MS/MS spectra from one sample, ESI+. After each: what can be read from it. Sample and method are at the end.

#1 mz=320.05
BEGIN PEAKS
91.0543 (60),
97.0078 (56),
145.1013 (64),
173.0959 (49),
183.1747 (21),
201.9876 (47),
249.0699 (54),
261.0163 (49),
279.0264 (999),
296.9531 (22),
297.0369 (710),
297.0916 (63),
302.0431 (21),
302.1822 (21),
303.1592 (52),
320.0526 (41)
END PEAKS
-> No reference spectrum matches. Formula: undetermined. Low-mass fragments fit 91.0543 C7H7+. RT 510 s.

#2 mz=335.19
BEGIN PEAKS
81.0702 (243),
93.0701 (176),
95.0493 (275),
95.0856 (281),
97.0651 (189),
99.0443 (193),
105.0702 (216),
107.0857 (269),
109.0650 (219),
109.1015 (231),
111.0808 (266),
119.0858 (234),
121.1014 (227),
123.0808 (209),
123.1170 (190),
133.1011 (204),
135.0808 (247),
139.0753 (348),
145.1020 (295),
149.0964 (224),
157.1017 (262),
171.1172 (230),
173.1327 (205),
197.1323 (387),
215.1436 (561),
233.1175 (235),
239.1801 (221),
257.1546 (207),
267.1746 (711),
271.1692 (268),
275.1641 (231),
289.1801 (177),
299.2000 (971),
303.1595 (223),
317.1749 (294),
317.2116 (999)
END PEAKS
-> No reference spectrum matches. Formula: undetermined. Low-mass fragments fit 173.1327 C13H17+, 171.1172 C13H15+, 157.1017 C12H13+, 149.0964 C10H13O+, 145.1020 C11H13+, 135.0808 C9H11O+, 133.1011 C10H13+, 123.1170 C9H15+, 123.0808 C8H11O+, 121.1014 C9H13+, 119.0858 C9H11+, 111.0808 C7H11O+, 109.1015 C8H13+, 109.0650 C7H9O+, 107.0857 C8H11+, 105.0702 C8H9+, 99.0443 C5H7O2+, 97.0651 C6H9O+, 95.0856 C7H11+, 95.0493 C6H7O+, 93.0701 C7H9+, 81.0702 C6H9+. RT 522 s.

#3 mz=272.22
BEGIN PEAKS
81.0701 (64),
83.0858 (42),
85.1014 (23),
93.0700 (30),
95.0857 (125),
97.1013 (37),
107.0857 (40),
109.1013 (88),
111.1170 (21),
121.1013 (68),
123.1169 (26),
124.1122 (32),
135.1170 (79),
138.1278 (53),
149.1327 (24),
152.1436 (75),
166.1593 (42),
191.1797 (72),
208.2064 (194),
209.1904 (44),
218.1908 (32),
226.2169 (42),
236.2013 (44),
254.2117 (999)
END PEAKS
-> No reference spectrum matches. Formula: undetermined. RT 527 s.

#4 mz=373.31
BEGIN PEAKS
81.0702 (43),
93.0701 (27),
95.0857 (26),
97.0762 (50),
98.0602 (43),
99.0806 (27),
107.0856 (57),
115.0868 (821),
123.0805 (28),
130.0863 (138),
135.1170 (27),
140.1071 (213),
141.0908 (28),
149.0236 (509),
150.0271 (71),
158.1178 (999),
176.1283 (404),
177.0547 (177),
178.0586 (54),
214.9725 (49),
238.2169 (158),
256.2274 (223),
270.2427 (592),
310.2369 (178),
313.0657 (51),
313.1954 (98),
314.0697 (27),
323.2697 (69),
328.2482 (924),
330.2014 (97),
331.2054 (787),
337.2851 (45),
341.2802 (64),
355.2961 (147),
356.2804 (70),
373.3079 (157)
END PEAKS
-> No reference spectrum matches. Formula: undetermined. Low-mass fragments fit 158.1178 C8H16NO2+, 140.1071 C8H14NO+, 130.0863 C6H12NO2+, 115.0868 C5H11N2O+, 107.0856 C8H11+. RT 534 s.

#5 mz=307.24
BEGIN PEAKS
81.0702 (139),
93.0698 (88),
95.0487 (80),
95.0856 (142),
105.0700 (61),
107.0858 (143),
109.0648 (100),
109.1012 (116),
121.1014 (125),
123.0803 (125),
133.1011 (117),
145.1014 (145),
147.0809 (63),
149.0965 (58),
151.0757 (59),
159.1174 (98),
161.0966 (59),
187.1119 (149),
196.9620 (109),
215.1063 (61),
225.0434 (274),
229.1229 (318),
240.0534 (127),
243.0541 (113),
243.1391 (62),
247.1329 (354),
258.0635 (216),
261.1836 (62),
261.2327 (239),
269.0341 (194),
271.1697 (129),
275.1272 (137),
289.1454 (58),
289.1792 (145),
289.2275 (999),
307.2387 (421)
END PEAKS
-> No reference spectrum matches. Formula: undetermined. Low-mass fragments fit 159.1174 C12H15+, 149.0965 C10H13O+, 145.1014 C11H13+, 133.1011 C10H13+, 121.1014 C9H13+, 109.1012 C8H13+, 109.0648 C7H9O+, 107.0858 C8H11+, 105.0700 C8H9+, 95.0856 C7H11+, 93.0698 C7H9+, 81.0702 C6H9+. RT 541 s.

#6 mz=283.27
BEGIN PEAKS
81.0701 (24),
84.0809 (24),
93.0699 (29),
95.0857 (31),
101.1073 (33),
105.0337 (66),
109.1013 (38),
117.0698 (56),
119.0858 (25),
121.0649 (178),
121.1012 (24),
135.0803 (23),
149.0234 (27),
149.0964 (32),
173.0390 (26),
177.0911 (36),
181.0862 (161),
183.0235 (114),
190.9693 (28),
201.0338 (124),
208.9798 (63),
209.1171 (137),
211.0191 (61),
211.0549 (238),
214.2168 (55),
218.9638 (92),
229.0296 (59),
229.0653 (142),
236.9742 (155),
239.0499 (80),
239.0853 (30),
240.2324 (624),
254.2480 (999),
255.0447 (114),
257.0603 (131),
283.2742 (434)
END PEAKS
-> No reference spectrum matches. Formula: undetermined. RT 551 s.

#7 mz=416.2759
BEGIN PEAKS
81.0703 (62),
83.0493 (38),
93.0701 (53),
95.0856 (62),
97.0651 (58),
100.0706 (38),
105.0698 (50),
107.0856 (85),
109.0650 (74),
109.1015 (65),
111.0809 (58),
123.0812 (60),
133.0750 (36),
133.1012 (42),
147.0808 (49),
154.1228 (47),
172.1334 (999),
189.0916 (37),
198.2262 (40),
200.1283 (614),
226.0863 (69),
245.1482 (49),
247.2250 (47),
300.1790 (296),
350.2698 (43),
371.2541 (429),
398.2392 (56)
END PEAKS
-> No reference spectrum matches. Formula: undetermined. Low-mass fragments fit 172.1334 C9H18NO2+, 123.0812 C8H11O+, 111.0809 C7H11O+, 109.1015 C8H13+, 109.0650 C7H9O+, 107.0856 C8H11+, 105.0698 C8H9+, 97.0651 C6H9O+, 95.0856 C7H11+, 93.0701 C7H9+, 81.0703 C6H9+. RT 560 s.

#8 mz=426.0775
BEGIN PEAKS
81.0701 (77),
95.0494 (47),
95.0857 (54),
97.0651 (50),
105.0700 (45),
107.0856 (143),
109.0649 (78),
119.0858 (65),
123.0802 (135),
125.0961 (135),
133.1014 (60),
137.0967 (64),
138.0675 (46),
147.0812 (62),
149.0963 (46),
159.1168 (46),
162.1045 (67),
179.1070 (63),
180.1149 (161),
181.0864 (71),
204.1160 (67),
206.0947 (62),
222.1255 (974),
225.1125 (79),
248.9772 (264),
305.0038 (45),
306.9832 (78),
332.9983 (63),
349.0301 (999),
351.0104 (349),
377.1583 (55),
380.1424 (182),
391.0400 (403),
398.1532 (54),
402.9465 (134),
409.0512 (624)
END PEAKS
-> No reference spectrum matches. Formula: undetermined. Low-mass fragments fit 137.0967 C9H13O+, 133.1014 C10H13+, 119.0858 C9H11+, 109.0649 C7H9O+, 107.0856 C8H11+, 97.0651 C6H9O+, 95.0857 C7H11+, 81.0701 C6H9+. RT 560 s.

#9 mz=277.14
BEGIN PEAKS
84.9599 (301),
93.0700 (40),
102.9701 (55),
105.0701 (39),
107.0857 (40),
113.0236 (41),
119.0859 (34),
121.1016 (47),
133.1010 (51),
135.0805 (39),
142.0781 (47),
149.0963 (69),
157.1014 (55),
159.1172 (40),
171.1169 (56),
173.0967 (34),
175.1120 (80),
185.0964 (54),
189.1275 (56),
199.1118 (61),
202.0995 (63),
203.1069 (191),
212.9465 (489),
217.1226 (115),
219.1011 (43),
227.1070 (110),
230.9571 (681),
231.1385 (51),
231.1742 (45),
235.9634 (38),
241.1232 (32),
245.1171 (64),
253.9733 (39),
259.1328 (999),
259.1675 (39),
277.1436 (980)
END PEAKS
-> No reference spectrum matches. Formula: undetermined. Low-mass fragments fit 149.0963 C10H13O+, 133.1010 C10H13+. RT 566 s.

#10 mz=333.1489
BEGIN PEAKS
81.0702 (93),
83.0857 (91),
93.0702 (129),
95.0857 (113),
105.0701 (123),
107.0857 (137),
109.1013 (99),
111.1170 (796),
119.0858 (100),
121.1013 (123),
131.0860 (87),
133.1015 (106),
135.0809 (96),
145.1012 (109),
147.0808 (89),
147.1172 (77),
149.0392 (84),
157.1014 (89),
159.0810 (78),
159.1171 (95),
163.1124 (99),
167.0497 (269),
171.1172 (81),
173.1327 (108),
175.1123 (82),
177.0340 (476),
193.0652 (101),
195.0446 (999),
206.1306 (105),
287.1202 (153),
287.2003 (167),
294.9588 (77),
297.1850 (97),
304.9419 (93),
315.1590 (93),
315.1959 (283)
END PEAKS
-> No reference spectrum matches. Formula: undetermined. Low-mass fragments fit 171.1172 C13H15+, 163.1124 C11H15O+, 159.1171 C12H15+, 157.1014 C12H13+, 147.1172 C11H15+, 145.1012 C11H13+, 135.0809 C9H11O+, 133.1015 C10H13+, 131.0860 C10H11+, 121.1013 C9H13+, 119.0858 C9H11+, 111.1170 C8H15+, 109.1013 C8H13+, 107.0857 C8H11+, 105.0701 C8H9+, 95.0857 C7H11+, 93.0702 C7H9+, 83.0857 C6H11+, 81.0702 C6H9+. RT 572 s.

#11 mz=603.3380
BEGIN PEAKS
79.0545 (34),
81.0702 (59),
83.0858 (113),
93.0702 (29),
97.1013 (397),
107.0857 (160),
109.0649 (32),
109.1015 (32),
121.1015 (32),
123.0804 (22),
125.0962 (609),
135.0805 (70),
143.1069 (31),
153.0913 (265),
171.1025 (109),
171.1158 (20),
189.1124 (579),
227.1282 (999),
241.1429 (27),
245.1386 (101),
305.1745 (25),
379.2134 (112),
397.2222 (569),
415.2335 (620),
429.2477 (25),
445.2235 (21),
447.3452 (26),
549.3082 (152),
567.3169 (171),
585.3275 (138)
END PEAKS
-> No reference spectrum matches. Formula: undetermined. Low-mass fragments fit 171.1025 C9H15O3+, 135.0805 C9H11O+, 125.0962 C8H13O+, 107.0857 C8H11+, 97.1013 C7H13+, 83.0858 C6H11+, 81.0702 C6H9+. RT 576 s.

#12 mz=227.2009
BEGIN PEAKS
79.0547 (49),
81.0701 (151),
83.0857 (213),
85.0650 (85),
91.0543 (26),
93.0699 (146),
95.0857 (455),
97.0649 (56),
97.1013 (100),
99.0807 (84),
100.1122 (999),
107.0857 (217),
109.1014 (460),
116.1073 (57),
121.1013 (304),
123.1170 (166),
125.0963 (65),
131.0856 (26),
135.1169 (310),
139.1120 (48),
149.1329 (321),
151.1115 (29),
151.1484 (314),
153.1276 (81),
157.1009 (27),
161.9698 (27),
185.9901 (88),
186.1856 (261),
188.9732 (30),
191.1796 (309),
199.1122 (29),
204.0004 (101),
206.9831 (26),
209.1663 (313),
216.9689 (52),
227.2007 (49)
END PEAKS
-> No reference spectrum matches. Formula: undetermined. Low-mass fragments fit 153.1276 C10H17O+, 151.1484 C11H19+, 125.0963 C8H13O+, 123.1170 C9H15+, 109.1014 C8H13+, 99.0807 C6H11O+, 97.1013 C7H13+, 97.0649 C6H9O+, 95.0857 C7H11+, 85.0650 C5H9O+, 83.0857 C6H11+, 81.0701 C6H9+. RT 584 s.

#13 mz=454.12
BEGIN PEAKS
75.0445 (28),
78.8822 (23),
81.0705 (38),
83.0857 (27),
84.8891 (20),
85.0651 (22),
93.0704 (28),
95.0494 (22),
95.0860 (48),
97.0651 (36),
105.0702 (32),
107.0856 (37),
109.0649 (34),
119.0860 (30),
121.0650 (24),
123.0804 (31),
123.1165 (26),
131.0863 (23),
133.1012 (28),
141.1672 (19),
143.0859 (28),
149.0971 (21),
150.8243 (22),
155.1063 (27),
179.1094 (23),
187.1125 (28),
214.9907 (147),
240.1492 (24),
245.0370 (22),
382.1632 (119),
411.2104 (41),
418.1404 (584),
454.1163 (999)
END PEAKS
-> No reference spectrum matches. Formula: undetermined. Low-mass fragments fit 119.0860 C9H11+, 109.0649 C7H9O+, 107.0856 C8H11+, 105.0702 C8H9+, 97.0651 C6H9O+, 95.0860 C7H11+, 81.0705 C6H9+. RT 585 s.

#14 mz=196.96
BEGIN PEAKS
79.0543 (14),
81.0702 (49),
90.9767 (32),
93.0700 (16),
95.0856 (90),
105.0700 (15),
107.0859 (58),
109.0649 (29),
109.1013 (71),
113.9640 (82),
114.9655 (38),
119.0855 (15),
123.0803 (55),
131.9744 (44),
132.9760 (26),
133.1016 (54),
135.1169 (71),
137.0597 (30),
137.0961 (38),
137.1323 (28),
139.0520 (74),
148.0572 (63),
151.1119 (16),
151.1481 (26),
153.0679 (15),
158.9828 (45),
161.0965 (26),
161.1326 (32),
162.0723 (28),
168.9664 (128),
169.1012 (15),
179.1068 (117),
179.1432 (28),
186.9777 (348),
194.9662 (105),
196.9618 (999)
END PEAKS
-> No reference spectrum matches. Formula: undetermined. RT 586 s.

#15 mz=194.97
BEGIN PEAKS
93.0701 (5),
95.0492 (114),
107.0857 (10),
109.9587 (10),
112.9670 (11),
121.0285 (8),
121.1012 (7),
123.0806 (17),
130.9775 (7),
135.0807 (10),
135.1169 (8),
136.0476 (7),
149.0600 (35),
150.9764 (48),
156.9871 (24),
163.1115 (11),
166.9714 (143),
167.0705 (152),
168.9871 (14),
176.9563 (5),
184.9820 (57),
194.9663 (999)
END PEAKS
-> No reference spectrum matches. Formula: undetermined. RT 587 s.

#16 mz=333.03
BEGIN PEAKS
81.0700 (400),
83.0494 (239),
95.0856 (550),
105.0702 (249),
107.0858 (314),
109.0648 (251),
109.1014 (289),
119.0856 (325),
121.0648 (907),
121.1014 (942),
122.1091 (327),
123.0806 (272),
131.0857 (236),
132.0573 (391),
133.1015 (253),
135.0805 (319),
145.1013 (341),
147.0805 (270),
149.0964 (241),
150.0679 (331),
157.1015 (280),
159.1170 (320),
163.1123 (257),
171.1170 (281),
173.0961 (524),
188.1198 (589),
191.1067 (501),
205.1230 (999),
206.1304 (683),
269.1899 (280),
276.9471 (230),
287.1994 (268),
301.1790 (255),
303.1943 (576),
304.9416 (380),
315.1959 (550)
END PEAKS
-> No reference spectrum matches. Formula: undetermined. Low-mass fragments fit 131.0857 C10H11+, 123.0806 C8H11O+, 121.1014 C9H13+, 121.0648 C8H9O+, 119.0856 C9H11+, 109.1014 C8H13+, 109.0648 C7H9O+, 107.0858 C8H11+, 105.0702 C8H9+, 95.0856 C7H11+, 83.0494 C5H7O+, 81.0700 C6H9+. RT 594 s.

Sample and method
Organism listed for the study: Pseudonitzschia
MS platform: Q-Exactive
Setting: coastal seawater site
Extract: unfiltered
Material: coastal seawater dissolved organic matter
Dataset: Pseudonitzschia Metabolomes
